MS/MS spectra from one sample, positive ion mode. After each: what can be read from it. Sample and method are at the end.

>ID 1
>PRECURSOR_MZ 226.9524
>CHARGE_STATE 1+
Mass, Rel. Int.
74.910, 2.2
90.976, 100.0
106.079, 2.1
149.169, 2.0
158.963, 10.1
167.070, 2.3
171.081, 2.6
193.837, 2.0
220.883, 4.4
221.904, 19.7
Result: Likely inorganic or metal-containing ion. (p = 0.65). RT 36 s.

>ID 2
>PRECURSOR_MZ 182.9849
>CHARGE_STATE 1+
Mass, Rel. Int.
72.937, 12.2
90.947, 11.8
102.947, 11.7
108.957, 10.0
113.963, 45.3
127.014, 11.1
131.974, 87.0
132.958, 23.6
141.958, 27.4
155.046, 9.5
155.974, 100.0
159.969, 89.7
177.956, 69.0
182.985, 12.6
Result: Likely inorganic or metal-containing ion. (p = 0.80). RT 585 s.

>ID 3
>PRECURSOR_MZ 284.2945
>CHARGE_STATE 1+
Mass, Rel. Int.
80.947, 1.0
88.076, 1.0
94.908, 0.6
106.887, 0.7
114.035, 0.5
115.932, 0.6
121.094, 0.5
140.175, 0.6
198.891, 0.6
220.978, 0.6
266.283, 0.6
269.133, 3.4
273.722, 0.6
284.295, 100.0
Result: Neutral losses: H2O to 266.283. No confident formula. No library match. RT 678 s.

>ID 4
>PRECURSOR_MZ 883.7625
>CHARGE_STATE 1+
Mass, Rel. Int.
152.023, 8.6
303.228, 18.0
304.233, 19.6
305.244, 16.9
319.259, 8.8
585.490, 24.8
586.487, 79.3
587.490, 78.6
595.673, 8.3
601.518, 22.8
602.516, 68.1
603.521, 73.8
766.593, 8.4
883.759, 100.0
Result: Ion formula probably C55H102NaO6+. What was isolated is the M+2 isotope of that ion. RT 678 s.

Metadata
Mass spectrometer: Q Exactive
Run type: blank
Data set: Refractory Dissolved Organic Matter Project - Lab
Tags: dissolved organic matter
MassIVE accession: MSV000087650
